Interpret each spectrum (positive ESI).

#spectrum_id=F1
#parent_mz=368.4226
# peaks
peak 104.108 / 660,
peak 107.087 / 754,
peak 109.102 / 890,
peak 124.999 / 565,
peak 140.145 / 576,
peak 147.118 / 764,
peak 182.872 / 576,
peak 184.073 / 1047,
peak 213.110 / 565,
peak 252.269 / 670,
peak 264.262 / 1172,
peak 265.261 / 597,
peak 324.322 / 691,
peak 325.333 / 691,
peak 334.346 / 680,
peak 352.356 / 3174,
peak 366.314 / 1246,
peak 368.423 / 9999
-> Fragments with one fitting formula: 109.102 C8H13+. No confident formula. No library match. Elutes at 9.4 min.

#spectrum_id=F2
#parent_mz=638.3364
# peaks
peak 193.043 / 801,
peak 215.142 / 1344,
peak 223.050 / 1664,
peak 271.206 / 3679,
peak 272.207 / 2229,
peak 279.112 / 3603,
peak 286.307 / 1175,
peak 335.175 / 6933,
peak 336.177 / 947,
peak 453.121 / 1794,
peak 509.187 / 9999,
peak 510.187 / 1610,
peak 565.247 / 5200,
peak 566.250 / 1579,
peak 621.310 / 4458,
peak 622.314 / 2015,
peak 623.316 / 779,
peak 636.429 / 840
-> Ion formula probably C33H54NO7P2+. Confidence 0.58. Elutes at 9.4 min.
Possible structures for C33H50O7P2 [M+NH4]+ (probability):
- CC(C)(C)c1ccc(OP2OCC3(CO2)COP(=O)(Oc2ccc(C(C)(C)C)cc2C(C)(C)C)OC3)c(C(C)(C)C)c1, p=0.12
- not listed, p=0.88
Annotated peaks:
- 621.310 C33H51O7P2+ (loss of NH3)
- 565.247 C29H43O7P2+ (loss of C4H11N)
- 509.187 C25H35O7P2+ (loss of C8H19N)
- 453.121 C21H27O7P2+ (loss of C12H27N)
- 286.307 C18H40NO+
- 271.206 C19H27O+
- 215.142 C15H19O+

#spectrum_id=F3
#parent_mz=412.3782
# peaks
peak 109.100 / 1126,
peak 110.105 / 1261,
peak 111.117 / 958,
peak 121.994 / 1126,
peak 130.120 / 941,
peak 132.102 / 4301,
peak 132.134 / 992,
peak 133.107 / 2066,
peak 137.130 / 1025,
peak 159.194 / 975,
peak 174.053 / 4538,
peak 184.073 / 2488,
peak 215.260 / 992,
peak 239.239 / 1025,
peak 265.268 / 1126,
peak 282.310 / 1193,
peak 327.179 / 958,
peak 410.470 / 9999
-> Fragments with one fitting formula: 132.102 C6H14NO2+, 111.117 C8H15+, 109.100 C8H13+. No confident formula. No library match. Elutes at 9.5 min.

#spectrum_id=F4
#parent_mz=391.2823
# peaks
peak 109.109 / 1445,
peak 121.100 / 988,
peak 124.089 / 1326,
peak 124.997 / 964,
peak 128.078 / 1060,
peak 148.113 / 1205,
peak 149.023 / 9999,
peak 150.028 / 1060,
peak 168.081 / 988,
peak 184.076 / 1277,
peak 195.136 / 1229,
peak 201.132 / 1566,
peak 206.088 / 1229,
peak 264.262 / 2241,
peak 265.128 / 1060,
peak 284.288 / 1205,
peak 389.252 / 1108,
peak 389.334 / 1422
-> C24H39O4+; most likely C24H38O4 as [M+H]+. No structure assigned. Some main peaks are unassigned, so the spectrum may be mixed. Elutes at 9.5 min.

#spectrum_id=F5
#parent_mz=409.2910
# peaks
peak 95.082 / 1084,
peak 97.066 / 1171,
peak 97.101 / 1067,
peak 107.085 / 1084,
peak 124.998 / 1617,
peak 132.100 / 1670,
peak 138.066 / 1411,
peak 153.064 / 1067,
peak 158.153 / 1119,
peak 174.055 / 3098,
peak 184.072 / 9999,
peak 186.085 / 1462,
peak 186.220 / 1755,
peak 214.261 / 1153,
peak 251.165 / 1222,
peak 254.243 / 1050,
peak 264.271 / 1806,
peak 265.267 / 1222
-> Fragments with one fitting formula: 107.085 C8H11+, 97.101 C7H13+. No confident formula. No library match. Elutes at 9.5 min.

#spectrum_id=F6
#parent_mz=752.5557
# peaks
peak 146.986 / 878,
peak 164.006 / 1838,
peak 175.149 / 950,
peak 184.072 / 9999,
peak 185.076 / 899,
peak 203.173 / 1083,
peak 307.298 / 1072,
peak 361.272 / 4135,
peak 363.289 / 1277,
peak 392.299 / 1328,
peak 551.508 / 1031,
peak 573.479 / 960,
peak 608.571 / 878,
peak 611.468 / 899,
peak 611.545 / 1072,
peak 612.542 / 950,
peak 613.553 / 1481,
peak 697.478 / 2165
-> Ion formula probably C43H79NO7P+. Elutes at 9.6 min.
Annotated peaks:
- 613.553 C41H73O3+ (loss of C2H6NO4P)
- 612.542 C37H75NO3P+ (loss of C6H4O4)
- 551.508 C38H65NO+•
- 363.289 C23H39O3+
- 361.272 C23H37O3+
- 307.298 C21H39O+
- 175.149 C13H19+

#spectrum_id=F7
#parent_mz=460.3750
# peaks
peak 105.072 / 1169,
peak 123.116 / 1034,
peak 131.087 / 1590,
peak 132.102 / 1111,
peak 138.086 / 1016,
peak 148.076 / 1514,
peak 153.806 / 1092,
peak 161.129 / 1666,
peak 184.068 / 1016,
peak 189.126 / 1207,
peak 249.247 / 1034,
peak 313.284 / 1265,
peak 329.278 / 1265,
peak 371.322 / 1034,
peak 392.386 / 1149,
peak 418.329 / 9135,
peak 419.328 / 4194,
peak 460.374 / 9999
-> Ion formula probably C29H50NO3+. A better scan would help confirm this. Elutes at 9.6 min.

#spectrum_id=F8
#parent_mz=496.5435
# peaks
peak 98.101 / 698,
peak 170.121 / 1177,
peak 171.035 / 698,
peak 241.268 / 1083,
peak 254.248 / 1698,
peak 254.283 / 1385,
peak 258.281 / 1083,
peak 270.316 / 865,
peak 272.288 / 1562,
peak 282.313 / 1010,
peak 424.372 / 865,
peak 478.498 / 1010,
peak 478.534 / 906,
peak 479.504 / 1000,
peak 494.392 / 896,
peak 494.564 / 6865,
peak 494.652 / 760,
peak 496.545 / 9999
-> Neutral losses: H2O to 478.534. No confident formula. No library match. Elutes at 9.6 min.

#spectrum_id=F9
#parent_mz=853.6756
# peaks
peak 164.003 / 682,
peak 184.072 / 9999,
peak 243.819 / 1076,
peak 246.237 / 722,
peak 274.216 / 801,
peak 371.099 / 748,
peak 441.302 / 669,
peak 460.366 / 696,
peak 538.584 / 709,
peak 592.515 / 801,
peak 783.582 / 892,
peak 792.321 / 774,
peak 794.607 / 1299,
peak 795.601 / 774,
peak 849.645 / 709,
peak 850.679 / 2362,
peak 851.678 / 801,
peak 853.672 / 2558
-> Ion formula probably C49H94N2O7P+. Elutes at 9.6 min.
Annotated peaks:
- 853.672 C49H94N2O7P+ precursor
- 795.601 C45H84N2O7P+ (loss of C4H10)
- 794.607 C46H85NO7P+ (loss of C3H9N)
- 274.216 C18H28NO+

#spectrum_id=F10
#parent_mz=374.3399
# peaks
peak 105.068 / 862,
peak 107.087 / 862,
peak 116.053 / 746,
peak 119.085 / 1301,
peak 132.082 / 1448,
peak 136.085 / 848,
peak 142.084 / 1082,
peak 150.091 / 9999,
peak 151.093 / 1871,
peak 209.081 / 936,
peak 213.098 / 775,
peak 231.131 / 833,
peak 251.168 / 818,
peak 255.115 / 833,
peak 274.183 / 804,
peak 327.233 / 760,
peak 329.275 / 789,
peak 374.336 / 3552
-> Ion formula probably C25H44NO+. Confidence 0.83. Elutes at 9.7 min.
Annotated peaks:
- 374.336 C25H44NO+ precursor
- 150.091 C9H12NO+
- 119.085 C9H11+

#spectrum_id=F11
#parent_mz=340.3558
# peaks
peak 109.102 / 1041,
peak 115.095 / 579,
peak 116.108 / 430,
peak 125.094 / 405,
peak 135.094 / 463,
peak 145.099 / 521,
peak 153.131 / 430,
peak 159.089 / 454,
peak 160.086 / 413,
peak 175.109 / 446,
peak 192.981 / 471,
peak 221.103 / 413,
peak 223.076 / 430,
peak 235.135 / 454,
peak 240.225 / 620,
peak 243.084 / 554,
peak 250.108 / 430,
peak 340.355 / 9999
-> Ion formula probably C22H46NO+. A better scan would help confirm this. Elutes at 9.7 min.

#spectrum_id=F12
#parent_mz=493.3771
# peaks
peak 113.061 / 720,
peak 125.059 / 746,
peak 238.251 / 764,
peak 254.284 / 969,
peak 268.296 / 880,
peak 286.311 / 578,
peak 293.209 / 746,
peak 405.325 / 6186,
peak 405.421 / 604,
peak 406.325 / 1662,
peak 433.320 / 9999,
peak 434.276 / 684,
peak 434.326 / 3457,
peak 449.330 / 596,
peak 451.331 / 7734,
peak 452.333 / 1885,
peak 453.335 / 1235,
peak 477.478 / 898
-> Neutral losses: C3H6 to 451.331. Formula candidates: C32H49N2O2+ (score 0.14, explains 58%). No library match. Elutes at 9.8 min.

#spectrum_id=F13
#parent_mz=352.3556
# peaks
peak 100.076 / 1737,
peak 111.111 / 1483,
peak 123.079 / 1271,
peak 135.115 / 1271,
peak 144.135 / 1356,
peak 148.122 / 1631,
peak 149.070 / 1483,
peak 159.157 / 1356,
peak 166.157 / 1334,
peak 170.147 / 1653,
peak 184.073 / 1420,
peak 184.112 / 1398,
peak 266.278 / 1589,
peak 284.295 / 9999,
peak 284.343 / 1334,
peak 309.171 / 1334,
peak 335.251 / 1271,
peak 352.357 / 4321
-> Ion formula probably C23H46NO+. Some main peaks are unassigned, so the spectrum may be mixed. Elutes at 9.8 min.

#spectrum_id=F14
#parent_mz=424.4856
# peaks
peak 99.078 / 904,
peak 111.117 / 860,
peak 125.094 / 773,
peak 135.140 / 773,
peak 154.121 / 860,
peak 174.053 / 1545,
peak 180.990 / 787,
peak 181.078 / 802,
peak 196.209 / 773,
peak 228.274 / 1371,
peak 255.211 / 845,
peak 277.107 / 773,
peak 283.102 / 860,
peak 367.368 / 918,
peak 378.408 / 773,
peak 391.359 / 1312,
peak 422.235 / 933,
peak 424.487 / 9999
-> Ion formula probably C29H62N+. A better scan would help confirm this. Elutes at 9.9 min.

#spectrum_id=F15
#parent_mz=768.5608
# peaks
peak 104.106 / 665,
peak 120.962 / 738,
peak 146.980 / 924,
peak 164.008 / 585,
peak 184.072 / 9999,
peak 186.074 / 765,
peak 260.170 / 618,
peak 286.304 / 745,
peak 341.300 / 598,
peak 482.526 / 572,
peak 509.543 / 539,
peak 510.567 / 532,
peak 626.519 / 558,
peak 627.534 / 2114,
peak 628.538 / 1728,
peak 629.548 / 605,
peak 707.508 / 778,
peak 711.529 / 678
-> Ion formula probably C42H79N3O7P+. Confidence 0.58. Elutes at 9.9 min.
Annotated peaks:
- 711.529 C41H76O7P+ (loss of CH3N3)
- 707.508 C40H72N2O6P+ (loss of C2H7NO)
- 510.567 C33H72N3+
- 482.526 C32H68NO+
- 104.106 C5H14NO+

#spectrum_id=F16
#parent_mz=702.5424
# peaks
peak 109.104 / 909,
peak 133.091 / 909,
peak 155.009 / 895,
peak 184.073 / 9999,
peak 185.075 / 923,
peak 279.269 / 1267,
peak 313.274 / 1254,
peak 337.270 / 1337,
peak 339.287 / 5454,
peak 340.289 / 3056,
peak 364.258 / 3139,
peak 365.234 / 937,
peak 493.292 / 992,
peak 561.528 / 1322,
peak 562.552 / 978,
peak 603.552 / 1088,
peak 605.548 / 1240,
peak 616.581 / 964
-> Ion formula probably C39H77NO7P+. Confidence 0.58. Elutes at 9.9 min.
Annotated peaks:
- 605.548 C39H73O4+ (loss of H4NO3P)
- 562.552 C37H72NO2+ (loss of C2H5O5P)
- 364.258 C18H39NO4P+
- 339.287 C21H39O3+
- 337.270 C21H37O3+
- 313.274 C19H37O3+
- 155.009 C3H8O5P+

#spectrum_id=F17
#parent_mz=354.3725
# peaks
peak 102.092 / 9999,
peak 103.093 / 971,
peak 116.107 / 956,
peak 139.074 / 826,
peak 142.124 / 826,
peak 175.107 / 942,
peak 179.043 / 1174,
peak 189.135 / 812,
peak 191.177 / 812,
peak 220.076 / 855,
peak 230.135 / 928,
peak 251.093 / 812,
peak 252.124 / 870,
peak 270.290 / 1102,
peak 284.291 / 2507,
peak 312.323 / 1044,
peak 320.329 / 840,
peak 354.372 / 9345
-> Ion formula probably C23H48NO+. A better scan would help confirm this. Confidence 0.78. Elutes at 9.9 min.
Annotated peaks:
- 354.372 C23H48NO+ precursor
- 320.329 C22H42N+ (loss of CH6O)
- 312.323 C20H42NO+ (loss of C3H6)
- 116.107 C6H14NO+
- 102.092 C5H12NO+

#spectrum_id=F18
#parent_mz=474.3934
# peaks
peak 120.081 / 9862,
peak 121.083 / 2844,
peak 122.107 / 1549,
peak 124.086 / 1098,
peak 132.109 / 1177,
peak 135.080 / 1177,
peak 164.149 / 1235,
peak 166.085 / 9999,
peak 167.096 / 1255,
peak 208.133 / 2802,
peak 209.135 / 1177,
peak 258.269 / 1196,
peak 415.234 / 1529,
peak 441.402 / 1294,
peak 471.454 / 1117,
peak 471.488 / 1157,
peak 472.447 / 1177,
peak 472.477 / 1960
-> Ion formula probably C30H52NO3+. Elutes at 9.9 min.

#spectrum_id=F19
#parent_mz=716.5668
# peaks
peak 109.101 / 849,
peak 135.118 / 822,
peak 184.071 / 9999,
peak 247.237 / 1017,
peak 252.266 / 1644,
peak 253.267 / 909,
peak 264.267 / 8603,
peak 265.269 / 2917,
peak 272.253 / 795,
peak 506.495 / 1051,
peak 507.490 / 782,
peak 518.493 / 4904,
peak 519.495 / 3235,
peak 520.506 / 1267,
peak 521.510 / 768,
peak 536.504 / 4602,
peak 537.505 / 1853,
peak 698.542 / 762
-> Neutral losses: C6H12O6 to 536.504. Fragments with one fitting formula: 109.101 C8H13+. No confident formula. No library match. Elutes at 10.1 min.

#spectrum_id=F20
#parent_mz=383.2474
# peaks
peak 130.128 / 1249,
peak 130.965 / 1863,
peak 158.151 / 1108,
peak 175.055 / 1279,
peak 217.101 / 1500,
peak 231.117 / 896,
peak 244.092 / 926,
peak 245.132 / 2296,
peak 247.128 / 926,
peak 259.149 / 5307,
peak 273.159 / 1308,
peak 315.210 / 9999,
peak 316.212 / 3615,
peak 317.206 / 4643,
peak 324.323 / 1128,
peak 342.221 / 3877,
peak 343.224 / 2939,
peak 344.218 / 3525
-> Ion formula probably C27H31N2+. A better scan would help confirm this. Confidence 0.76. Elutes at 10.1 min.
Annotated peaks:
- 342.221 C25H28N+ (loss of C2H3N)
- 315.210 C24H27+ (loss of C3H4N2)
- 259.149 C20H19+ (loss of C7H12N2)
- 245.132 C19H17+ (loss of C8H14N2)
- 231.117 C18H15+ (loss of C9H16N2)
- 217.101 C17H13+ (loss of C10H18N2)

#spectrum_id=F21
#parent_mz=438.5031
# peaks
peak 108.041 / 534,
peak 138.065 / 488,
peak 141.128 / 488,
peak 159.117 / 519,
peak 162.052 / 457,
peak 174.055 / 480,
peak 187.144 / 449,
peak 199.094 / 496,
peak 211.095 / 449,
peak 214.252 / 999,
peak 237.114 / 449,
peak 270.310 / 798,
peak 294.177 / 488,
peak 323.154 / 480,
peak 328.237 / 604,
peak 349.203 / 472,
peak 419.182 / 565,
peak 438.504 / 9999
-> Ion formula probably C30H64N+. A better scan would help confirm this. Elutes at 10.1 min.

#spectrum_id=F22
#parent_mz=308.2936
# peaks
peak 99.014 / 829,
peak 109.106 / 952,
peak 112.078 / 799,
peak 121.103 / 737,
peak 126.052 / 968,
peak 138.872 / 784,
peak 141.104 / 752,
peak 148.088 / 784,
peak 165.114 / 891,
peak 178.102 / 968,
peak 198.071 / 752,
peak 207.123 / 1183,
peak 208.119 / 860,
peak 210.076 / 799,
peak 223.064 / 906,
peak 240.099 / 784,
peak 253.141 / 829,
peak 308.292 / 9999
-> Ion formula probably C20H38NO+. A better scan would help confirm this. Elutes at 10.2 min.

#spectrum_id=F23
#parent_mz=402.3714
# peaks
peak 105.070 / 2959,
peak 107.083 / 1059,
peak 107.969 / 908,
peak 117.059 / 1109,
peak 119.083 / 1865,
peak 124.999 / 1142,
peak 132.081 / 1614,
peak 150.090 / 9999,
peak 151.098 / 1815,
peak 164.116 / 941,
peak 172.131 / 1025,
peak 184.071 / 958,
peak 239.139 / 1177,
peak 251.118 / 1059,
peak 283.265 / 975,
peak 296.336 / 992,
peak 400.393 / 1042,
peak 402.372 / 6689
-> Ion formula probably C27H48NO+. Confidence 0.73. Elutes at 10.2 min.
Annotated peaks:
- 402.372 C27H48NO+ precursor
- 151.098 C9H13NO+•
- 150.090 C9H12NO+
- 132.081 C9H10N+
- 105.070 C8H9+

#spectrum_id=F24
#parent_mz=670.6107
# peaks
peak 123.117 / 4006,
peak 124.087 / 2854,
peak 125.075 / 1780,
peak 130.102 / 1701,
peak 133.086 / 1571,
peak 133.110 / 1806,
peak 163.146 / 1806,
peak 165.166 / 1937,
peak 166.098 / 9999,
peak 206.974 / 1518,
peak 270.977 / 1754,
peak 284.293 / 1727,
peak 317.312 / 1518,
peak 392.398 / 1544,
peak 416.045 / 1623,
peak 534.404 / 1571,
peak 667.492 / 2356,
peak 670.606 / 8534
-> Ion formula probably C42H81NNaO3+. This ion alone may not settle the call. Elutes at 10.3 min.

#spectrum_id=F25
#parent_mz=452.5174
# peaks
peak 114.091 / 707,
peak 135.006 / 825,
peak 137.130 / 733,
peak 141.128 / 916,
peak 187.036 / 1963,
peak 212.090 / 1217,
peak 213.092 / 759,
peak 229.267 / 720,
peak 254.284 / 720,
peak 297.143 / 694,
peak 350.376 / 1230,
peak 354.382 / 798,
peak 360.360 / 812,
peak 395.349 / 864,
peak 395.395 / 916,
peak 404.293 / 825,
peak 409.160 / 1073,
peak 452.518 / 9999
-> Ion formula probably C31H66N+. A better scan would help confirm this. Elutes at 10.5 min.

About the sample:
Sample origin: Homo sapiens
MS platform: maXis
Dose: pH 5
Material: cystic fibrosis sputum
Treatment: culture in medium at set pH
Clinical group: cystic fibrosis
Study: WinCF pH Experiment Dec 2015
